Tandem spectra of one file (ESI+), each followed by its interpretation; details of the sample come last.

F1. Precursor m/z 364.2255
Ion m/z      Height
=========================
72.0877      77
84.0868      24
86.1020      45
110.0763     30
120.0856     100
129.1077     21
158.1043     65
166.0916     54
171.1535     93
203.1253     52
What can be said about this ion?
Tentative composition C19H30N3O4+. Much of the strong signal is not assigned to this ion. Observed at 3.4 min.

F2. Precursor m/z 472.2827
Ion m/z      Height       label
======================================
137.0645     24
206.1216     88
235.1479     19           C18H19+
236.1319     100
237.1353     17
277.1951     18
306.2207     15
307.2060     17
455.2567     18           C26H35N2O5+ (loss of NH3)
472.2830     67           C26H38N3O5+ (precursor)
Annotation?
Tentative composition C26H38N3O5+. Observed at 3.4 min.
Possible structures for C26H37N3O5 [M+H]+ (probability): COc1cc(CCC(=O)NCCCN(CCCCN)C(=O)CCc2ccc(O)cc2)ccc1O (in silico) (0.07); COc1cc(CCC(=O)NCCCCNCCCNC(=O)CCc2ccc(O)cc2)ccc1O (in silico) (0.03); not listed (0.90)

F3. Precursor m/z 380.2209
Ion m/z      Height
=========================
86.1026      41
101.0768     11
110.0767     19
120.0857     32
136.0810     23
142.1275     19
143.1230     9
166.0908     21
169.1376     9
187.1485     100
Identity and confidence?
Ion formula C19H30N3O5+; adduct and structure open. This scan alone may not settle the call. Much of the strong signal is not assigned to this ion. Observed at 3.5 min.

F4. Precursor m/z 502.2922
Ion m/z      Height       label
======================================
137.0643     17
235.1479     16           C18H19+
236.1317     100
237.1352     16
253.1582     8
306.2208     16
307.2055     22
324.2313     14
485.2663     11           C27H37N2O6+ (loss of NH3)
502.2933     52           C27H40N3O6+ (precursor)
Annotation?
Tentative composition C27H40N3O6+. Observed at 3.5 min.
Possible structures for C27H39N3O6 [M+H]+ (probability): COc1cc(CCC(=O)NCCCN(CCCCN)C(=O)CCc2ccc(O)c(OC)c2)ccc1O (in silico) (0.09); COc1cc(CCC(=O)NCCCCNCCCNC(=O)CCc2ccc(O)c(OC)c2)ccc1O (in silico) (0.04); not listed (0.87)

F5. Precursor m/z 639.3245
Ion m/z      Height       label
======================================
116.0759     36
120.0857     29
263.1427     100
265.1577     52           C14H21N2O3+
279.1378     25
293.1531     45
295.1683     82
313.1782     34           C15H25N2O5+
323.1631     56
440.2197     37
Best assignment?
Tentative composition C30H47N4O11+. Observed at 3.5 min.
Possible structures for C30H46N4O11 [M+H]+ (probability): CC(C)CC(NC(=O)C(NCC(=O)C(O)C(O)C(O)CO)C(C)O)C(=O)NC(Cc1ccccc1)C(=O)N1CCCC1C(=O)O (in silico) (0.14); not listed (0.86)

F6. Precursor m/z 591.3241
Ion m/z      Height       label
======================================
229.1579     53           C11H21N2O3+
251.1422     54           C13H19N2O3+
279.1372     60
281.1528     71
299.1635     100
309.1474     57           C15H21N2O5+
317.1736     73           C14H25N2O6+
327.1586     83           C15H23N2O6+
345.1687     47           C15H25N2O7+
422.2309     32
Best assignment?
Ion C26H47N4O11+, likely [M+H]+ of C26H46N4O11; structure open. Observed at 3.5 min.

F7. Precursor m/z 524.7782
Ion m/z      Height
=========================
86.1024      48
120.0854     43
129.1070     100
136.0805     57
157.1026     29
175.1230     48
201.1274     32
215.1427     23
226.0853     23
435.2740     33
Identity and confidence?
By mass alone: 157.1026 C12H13+. Observed at 3.5 min.

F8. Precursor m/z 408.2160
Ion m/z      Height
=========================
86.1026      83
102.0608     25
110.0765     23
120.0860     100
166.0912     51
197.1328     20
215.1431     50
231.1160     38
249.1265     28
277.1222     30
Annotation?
Ion formula C20H30N3O6+; adduct and structure open. Observed at 3.5 min.

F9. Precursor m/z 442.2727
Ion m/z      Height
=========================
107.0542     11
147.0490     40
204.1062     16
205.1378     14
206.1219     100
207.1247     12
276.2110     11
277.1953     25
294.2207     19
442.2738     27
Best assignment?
Ion formula C25H36N3O4+; adduct and structure open. This scan alone may not settle the call. Much of the strong signal is not assigned to this ion. Observed at 3.6 min.

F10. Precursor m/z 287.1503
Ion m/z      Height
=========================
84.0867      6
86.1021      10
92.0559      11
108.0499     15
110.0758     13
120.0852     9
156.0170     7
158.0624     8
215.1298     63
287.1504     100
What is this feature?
Tentative composition C12H24NaO6+. This scan alone may not settle the call. Observed at 3.6 min.

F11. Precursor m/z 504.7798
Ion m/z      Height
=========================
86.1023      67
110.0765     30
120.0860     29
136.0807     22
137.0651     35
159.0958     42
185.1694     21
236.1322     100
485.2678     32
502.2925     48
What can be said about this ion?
Not annotated. Observed at 3.6 min.

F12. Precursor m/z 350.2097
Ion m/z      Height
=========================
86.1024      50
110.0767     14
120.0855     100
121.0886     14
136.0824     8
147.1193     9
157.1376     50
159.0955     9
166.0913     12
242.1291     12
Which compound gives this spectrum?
Ion formula C18H28N3O4+; adduct and structure open. This scan alone may not settle the call. Much of the strong signal is not assigned to this ion. Observed at 3.6 min.

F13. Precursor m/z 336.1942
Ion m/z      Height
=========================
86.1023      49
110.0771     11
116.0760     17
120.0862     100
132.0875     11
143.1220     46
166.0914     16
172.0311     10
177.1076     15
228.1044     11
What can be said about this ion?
Ion formula C17H26N3O4+; adduct and structure open. Much of the strong signal is not assigned to this ion. Observed at 3.6 min.

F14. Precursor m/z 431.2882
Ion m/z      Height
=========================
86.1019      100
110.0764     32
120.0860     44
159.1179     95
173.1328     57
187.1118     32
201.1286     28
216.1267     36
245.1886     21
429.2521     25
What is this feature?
By mass alone: 159.1179 C12H15+. Observed at 3.7 min.

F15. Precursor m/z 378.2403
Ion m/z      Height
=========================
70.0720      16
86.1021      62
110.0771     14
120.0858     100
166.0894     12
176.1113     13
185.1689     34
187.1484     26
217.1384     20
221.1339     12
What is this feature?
Tentative composition C20H32N3O4+. Much of the strong signal is not assigned to this ion. Observed at 3.7 min.

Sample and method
Sample origin: Mus musculus
Acquired on: impact
Infection phase: pre
Material: feces
Method: LC-MS C18 positive ESI, maXis Impact
Treatment: uninfected control
Latitude and longitude as deposited: 32.84 N, 117.26 W
Health: healthy
Extract: 50% methanol
Time: day 0 post-infection
Tags: Chagas, fecal, Trypanosoma cruzi
